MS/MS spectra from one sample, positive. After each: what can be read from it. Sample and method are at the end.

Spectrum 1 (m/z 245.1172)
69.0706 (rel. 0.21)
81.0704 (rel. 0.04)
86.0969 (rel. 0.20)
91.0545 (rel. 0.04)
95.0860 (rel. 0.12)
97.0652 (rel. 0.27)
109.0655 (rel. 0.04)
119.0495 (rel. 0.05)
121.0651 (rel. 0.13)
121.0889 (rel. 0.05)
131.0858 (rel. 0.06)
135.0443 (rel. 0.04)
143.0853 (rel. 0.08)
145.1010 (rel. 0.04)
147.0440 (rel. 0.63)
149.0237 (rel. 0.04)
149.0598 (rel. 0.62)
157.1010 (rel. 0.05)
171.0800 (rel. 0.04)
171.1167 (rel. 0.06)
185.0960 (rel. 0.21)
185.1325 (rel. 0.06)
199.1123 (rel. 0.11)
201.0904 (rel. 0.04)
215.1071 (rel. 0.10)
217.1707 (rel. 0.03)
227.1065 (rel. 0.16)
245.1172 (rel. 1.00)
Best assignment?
Losses from the precursor: H2O to 227.1065, CH2O to 215.1071, CH2O2 to 199.1123, C2H4O2 to 185.0960. Low-mass fragments fit 171.1167 C13H15+, 157.1010 C12H13+, 145.1010 C11H13+, 143.0853 C11H11+, 131.0858 C10H11+, 121.0651 C8H9O+, 109.0655 C7H9O+, 97.0652 C6H9O+, 95.0860 C7H11+, 91.0545 C7H7+, 86.0969 C5H12N+, 81.0704 C6H9+, 69.0706 C5H9+. Often a marker: 86.0969 (leucine or isoleucine immonium); isomers are possible. No formula scored well. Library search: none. It comes off at 3.4 min.

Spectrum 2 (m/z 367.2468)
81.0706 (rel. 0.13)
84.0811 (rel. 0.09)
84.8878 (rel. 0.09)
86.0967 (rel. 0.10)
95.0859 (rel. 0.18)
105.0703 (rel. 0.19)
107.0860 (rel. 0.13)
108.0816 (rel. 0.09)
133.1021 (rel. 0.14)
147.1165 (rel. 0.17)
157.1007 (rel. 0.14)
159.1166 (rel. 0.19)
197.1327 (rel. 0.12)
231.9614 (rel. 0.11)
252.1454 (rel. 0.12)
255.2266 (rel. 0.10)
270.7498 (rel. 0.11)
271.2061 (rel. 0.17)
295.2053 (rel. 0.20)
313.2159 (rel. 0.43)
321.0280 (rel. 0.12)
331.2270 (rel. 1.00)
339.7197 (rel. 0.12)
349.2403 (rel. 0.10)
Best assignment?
C21H35O5+; most likely C21H34O5 as [M+H]+. No structure assigned. It comes off at 3.5 min.
Assigned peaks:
81.0706 = C6H9+
95.0859 = C7H11+
105.0703 = C8H9+
107.0860 = C8H11+
133.1021 = C10H13+
147.1165 = C11H15+
157.1007 = C12H13+
159.1166 = C12H15+
197.1327 = C15H17+
271.2061 = C19H27O+ (C2H8O4 lost)
295.2053 = C21H27O+ (H8O4 lost)
313.2159 = C21H29O2+ (3 H2O lost)
331.2270 = C21H31O3+ (2 H2O lost)
Ranked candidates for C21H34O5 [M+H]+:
Cortolone, CC12CCC(O)CC1CCC1C2C(=O)CC2(C)C1CCC2(O)C(O)CO (32%)
15(R)-15-methyl Prostaglandin D2, CCCCCC(C)(O)C=CC1C(=O)CC(O)C1CC=CCCCC(=O)O (5%)
other (63%)

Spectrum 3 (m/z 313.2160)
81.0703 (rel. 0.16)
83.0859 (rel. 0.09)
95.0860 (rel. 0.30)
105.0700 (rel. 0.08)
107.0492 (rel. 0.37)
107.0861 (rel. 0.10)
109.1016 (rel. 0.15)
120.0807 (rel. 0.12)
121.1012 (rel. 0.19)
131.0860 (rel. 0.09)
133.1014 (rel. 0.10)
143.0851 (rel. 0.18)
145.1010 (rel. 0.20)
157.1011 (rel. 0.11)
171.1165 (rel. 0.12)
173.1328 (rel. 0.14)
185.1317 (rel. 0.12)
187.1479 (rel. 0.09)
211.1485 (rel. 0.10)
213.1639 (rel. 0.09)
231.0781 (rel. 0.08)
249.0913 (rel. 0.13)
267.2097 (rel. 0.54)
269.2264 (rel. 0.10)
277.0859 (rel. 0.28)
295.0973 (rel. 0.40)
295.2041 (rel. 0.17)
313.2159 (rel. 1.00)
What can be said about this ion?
Losses from the precursor: CO2 to 269.2264. Low-mass fragments fit 173.1328 C13H17+, 171.1165 C13H15+, 157.1011 C12H13+, 145.1010 C11H13+, 143.0851 C11H11+, 133.1014 C10H13+, 131.0860 C10H11+, 121.1012 C9H13+, 120.0807 C8H10N+, 109.1016 C8H13+, 107.0861 C8H11+, 107.0492 C7H7O+, 105.0700 C8H9+, 95.0860 C7H11+, 83.0859 C6H11+, 81.0703 C6H9+. Often a marker: 120.0807 (phenylalanine immonium); isomers are possible. No formula scored well. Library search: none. It comes off at 3.5 min.

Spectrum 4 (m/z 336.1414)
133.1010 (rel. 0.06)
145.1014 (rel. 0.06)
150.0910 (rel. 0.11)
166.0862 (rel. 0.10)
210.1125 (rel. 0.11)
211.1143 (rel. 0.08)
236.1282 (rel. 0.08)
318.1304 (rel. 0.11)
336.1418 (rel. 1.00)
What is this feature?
Tentative composition C15H23NNaO6+. A better scan would help confirm this. It comes off at 3.3 min.
Assigned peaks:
133.1010 = C10H13+
145.1014 = C11H13+
150.0910 = C9H12NO+
166.0862 = C9H12NO2+
210.1125 = C11H16NO3+
236.1282 = C13H18NO3+
318.1304 = C15H21NNaO5+ (H2O lost)
336.1418 = C15H23NNaO6+ (precursor)

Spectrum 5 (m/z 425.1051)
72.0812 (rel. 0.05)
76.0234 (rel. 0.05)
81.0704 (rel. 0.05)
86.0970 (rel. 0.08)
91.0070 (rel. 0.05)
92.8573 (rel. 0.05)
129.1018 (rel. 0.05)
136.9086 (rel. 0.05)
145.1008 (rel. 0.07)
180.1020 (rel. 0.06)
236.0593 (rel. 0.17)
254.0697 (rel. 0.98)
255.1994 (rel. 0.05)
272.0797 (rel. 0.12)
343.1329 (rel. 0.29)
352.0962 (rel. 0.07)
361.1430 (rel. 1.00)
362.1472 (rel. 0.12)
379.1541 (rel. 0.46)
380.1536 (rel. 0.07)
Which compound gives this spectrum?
Low-mass fragments fit 145.1008 C11H13+, 86.0970 C5H12N+. No formula scored well. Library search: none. It comes off at 3.3 min.

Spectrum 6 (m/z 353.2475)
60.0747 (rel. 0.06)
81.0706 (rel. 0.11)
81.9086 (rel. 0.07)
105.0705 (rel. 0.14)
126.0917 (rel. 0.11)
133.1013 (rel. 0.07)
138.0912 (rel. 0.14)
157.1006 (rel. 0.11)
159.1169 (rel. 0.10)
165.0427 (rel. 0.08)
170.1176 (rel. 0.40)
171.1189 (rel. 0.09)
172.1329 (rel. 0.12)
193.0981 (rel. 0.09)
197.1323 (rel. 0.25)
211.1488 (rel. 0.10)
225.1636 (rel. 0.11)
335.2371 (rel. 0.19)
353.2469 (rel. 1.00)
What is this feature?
Tentative composition C24H33O2+. It comes off at 3.3 min.
Assigned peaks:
81.0706 = C6H9+
105.0705 = C8H9+
133.1013 = C10H13+
157.1006 = C12H13+
159.1169 = C12H15+
197.1323 = C15H17+
211.1488 = C16H19+
225.1636 = C17H21+
335.2371 = C24H31O+ (H2O lost)
353.2469 = C24H33O2+ (precursor)

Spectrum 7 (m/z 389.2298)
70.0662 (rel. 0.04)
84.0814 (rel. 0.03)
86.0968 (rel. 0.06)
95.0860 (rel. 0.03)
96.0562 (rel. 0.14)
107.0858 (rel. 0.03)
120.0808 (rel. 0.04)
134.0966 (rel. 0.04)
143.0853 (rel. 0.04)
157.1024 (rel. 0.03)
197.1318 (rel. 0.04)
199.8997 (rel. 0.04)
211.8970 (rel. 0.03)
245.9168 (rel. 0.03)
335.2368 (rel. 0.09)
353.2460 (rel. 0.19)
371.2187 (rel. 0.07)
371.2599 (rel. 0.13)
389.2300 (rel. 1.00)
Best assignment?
Low-mass fragments fit 143.0853 C11H11+, 134.0966 C9H12N+, 120.0808 C8H10N+, 107.0858 C8H11+, 95.0860 C7H11+, 86.0968 C5H12N+, 84.0814 C5H10N+. Often a marker: 120.0808 (phenylalanine immonium), 86.0968 (leucine or isoleucine immonium), 84.0814 (lysine or pipecolate immonium); isomers are possible. No formula scored well. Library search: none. It comes off at 3.3 min.

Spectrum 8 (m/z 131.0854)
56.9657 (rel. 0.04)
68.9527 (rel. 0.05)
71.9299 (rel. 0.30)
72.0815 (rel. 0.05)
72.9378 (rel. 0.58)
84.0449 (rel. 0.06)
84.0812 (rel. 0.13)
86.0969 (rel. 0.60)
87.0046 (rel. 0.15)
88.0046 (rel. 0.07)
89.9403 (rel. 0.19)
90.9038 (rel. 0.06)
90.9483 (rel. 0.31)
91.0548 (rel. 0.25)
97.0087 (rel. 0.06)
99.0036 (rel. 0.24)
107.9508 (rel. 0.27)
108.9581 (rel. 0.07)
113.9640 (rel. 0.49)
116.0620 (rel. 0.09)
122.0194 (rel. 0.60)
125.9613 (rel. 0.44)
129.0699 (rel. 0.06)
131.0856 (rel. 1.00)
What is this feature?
Low-mass fragments fit 129.0699 C10H9+, 91.0548 C7H7+. Often a marker: 91.0548 (benzyl or tropylium); isomers are possible. No formula scored well. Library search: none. It comes off at 3.5 min.

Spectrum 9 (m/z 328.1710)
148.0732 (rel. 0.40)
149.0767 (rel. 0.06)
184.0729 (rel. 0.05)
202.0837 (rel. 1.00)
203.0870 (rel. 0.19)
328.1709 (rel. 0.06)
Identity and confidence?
Candidate ion formulas, none certain: C11H26N3O8+ (score 0.25, explains 66%). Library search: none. It comes off at 3.3 min.

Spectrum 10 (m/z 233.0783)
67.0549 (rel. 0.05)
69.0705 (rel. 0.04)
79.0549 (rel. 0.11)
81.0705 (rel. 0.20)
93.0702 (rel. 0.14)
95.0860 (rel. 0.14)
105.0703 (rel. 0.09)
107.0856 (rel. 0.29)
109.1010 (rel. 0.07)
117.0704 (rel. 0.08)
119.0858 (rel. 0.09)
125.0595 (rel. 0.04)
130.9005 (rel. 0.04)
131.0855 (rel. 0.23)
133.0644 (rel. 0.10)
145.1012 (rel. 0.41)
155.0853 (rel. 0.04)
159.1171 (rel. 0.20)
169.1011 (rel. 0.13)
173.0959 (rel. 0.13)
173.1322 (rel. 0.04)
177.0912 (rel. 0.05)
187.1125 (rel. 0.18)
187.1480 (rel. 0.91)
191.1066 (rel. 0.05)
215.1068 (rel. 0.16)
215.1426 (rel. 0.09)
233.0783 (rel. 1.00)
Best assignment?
C11H14NaO4+; most likely C11H14O4 as [M+Na]+. No structure assigned. It comes off at 3.4 min.

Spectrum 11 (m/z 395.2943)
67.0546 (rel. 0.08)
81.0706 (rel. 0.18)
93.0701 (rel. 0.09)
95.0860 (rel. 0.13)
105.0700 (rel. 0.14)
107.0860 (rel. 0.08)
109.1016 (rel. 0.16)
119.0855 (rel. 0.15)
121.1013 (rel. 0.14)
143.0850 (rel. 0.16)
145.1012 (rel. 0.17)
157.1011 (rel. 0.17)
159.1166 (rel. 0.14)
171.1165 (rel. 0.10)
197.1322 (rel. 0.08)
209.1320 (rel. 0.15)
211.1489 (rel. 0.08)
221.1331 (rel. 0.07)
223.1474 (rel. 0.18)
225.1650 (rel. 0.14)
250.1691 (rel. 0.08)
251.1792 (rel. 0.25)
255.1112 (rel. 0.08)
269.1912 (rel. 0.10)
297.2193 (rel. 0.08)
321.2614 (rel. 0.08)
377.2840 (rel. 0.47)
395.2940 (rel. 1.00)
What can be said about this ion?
C27H39O2+; most likely C27H42O4 as [M+H-2H2O]+. No structure assigned. Likely class: Steroids and steroid derivatives. It comes off at 3.4 min.
Assigned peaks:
67.0546 = C5H7+
81.0706 = C6H9+
93.0701 = C7H9+
95.0860 = C7H11+
105.0700 = C8H9+
107.0860 = C8H11+
109.1016 = C8H13+
119.0855 = C9H11+
121.1013 = C9H13+
143.0850 = C11H11+
145.1012 = C11H13+
157.1011 = C12H13+
159.1166 = C12H15+
171.1165 = C13H15+
197.1322 = C15H17+
209.1320 = C16H17+
211.1489 = C16H19+
221.1331 = C17H17+
225.1650 = C17H21+
251.1792 = C19H23+
269.1912 = C19H25O+
377.2840 = C27H37O+ (H2O lost)
395.2940 = C27H39O2+ (precursor)
Ranked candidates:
Calcipotriol, C=C1C(=CC=C2CCCC3(C)C2CCC3C(C)C=CC(O)C2CC2)CC(O)CC1O as [M+H-H2O]+ (8%)
C=C1CCC(O)CC1=CC=C1CCCC2(C)C(C(C)CC#CC(C)(C)O)=CCC12 as [M+H]+ (7%)
Cryptogenin, CC(CO)CCC(=O)C(C)C1C(=O)CC2C3CC=C4CC(O)CCC4(C)C3CCC21C as [M+H-2H2O]+ (6%)
other (79%)

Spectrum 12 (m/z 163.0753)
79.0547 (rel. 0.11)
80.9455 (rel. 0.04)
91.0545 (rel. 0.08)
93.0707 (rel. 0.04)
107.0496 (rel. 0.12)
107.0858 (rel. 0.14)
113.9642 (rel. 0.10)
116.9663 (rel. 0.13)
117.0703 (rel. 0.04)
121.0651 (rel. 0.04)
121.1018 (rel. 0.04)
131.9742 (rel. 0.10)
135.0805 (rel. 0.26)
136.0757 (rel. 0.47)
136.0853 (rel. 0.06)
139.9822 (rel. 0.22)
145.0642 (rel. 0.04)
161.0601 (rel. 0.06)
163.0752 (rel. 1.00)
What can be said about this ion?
Composition C10H11O2+; not identified further. It comes off at 3.3 min.

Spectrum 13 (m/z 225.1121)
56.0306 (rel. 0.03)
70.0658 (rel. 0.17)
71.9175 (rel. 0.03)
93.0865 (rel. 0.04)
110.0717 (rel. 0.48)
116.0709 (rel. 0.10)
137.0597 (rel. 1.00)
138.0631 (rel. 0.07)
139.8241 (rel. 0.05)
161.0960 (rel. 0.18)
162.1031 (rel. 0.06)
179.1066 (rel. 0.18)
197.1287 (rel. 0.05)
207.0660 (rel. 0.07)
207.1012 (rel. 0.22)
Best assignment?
Losses from the precursor: H2O to 207.1012, CH2O2 to 179.1066, CH2O2 + H2O to 161.0960. Low-mass fragments fit 162.1031 C9H12N3+, 116.0709 C5H10NO2+, 110.0717 C5H8N3+, 70.0658 C4H8N+. Often a marker: 110.0717 (histidine immonium), 70.0658 (proline immonium); isomers are possible. No formula scored well. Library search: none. It comes off at 3.3 min.

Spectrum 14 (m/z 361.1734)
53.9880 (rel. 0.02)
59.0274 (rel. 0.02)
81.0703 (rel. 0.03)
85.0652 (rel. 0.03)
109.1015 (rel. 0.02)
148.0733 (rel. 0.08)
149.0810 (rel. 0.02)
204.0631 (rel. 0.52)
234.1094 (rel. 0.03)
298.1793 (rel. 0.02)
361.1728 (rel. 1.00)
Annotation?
Tentative composition C17H26N2NaO5+. A better scan would help confirm this. It comes off at 3.5 min.
Assigned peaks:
81.0703 = C6H9+
85.0652 = C5H9O+
109.1015 = C8H13+
148.0733 = C7H11NNaO+
149.0810 = C6H13O4+
204.0631 = C9H11NNaO3+
361.1728 = C17H26N2NaO5+ (precursor)

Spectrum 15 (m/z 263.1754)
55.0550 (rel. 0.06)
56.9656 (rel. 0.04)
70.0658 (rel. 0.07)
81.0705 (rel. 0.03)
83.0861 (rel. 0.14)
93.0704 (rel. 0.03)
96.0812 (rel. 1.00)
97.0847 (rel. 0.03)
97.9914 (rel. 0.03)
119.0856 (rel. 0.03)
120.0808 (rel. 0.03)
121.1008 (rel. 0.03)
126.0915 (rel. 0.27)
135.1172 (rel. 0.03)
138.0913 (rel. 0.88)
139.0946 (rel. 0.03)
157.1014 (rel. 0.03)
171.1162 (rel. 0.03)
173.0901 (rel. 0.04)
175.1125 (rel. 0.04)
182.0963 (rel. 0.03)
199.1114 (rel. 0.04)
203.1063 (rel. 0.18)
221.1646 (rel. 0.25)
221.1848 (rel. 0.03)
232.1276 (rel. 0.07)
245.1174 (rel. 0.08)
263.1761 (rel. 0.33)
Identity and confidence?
Tentative composition C15H23N2O2+. It comes off at 3.5 min.
Assigned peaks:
55.0550 = C4H7+
70.0658 = C4H8N+
83.0861 = C6H11+
96.0812 = C6H10N+
126.0915 = C7H12NO+
138.0913 = C8H12NO+
203.1063 = C13H15O2+ (C2H8N2 lost)
221.1646 = C13H21N2O+ (C2H2O lost)
263.1761 = C15H23N2O2+ (precursor)

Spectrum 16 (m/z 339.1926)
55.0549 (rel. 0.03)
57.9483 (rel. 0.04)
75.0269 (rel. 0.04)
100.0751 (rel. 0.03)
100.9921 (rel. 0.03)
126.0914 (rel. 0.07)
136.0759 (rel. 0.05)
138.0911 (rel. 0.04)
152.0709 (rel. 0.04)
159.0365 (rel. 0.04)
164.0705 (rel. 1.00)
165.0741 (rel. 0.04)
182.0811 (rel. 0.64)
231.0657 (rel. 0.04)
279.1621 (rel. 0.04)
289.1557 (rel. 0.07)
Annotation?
Composition C20H28NaO3+; not identified further. This ion alone may not settle the call. Much of the strong signal is not assigned to this ion. It comes off at 3.3 min.

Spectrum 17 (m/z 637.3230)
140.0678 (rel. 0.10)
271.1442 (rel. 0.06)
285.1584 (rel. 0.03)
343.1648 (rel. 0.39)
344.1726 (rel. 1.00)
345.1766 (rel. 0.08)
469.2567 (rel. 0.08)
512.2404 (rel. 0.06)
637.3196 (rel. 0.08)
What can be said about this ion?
C34H45N4O8+; most likely C17H22N2O4 as [2M+H]+. No structure assigned. This ion alone may not settle the call. It comes off at 3.6 min.
Assigned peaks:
271.1442 = C16H19N2O2+
343.1648 = C19H23N2O4+
344.1726 = C19H24N2O4+•
469.2567 = C23H37N2O8+
512.2404 = C27H34N3O7+
637.3196 = C34H45N4O8+ (precursor)

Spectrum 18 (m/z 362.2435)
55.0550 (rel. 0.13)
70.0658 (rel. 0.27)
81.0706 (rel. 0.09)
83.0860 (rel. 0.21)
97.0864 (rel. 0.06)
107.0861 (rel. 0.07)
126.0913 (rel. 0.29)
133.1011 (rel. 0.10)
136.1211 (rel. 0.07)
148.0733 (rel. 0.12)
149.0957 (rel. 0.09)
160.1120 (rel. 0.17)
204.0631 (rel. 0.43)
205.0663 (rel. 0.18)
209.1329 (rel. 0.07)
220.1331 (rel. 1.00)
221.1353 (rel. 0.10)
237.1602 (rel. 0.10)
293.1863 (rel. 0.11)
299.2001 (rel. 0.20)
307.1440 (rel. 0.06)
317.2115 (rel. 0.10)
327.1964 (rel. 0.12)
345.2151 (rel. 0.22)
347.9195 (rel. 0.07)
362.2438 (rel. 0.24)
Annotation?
Tentative composition C20H32N3O3+. A better scan would help confirm this. It comes off at 3.4 min.
Assigned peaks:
55.0550 = C4H7+
70.0658 = C4H8N+
81.0706 = C6H9+
83.0860 = C6H11+
107.0861 = C8H11+
126.0913 = C7H12NO+
133.1011 = C10H13+
149.0957 = C10H13O+
160.1120 = C11H14N+
220.1331 = C13H18NO2+
237.1602 = C13H21N2O2+
293.1863 = C16H25N2O3+ (C4H7N lost)
362.2438 = C20H32N3O3+ (precursor)

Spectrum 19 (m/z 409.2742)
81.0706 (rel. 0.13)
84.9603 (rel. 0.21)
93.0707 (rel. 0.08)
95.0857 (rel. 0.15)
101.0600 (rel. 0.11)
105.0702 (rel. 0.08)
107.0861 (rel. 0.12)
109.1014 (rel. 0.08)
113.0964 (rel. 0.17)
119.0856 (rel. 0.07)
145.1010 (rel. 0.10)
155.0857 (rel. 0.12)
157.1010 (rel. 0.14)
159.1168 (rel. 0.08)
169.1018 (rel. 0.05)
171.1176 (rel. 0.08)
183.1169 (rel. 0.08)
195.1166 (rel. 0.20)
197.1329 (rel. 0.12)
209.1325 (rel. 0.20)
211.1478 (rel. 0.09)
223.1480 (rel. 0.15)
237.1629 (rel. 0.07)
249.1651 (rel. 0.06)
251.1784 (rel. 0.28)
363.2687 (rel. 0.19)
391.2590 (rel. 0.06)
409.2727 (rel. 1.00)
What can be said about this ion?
Composition C27H37O3+; not identified further. It comes off at 3.5 min.
Assigned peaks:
81.0706 = C6H9+
93.0707 = C7H9+
95.0857 = C7H11+
101.0600 = C5H9O2+
105.0702 = C8H9+
107.0861 = C8H11+
109.1014 = C8H13+
113.0964 = C7H13O+
119.0856 = C9H11+
145.1010 = C11H13+
155.0857 = C12H11+
157.1010 = C12H13+
159.1168 = C12H15+
169.1018 = C13H13+
171.1176 = C13H15+
183.1169 = C14H15+
195.1166 = C15H15+
197.1329 = C15H17+
209.1325 = C16H17+
211.1478 = C16H19+
223.1480 = C17H19+
249.1651 = C19H21+
363.2687 = C26H35O+ (CH2O2 lost)
409.2727 = C27H37O3+ (precursor)

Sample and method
Organism: Rattus norvegicus
Instrument: Q Exactive
Study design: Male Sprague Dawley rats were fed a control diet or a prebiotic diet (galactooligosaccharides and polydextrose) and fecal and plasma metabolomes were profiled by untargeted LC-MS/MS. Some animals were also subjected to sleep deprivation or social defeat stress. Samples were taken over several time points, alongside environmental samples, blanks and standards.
This injection: time: time point 3; extract: methanol-water methanol-water (1:1); material: feces; sleep: ad libitum; strain: Sprague Dawley; latitude and longitude as deposited: 42.06 N, 87.67 W; method: C18 reverse phase, positive mode, Q Exactive; treatment: prebiotic diet (GOS and polydextrose)
Study: ONR Primary - Stool and Plasma
MassIVE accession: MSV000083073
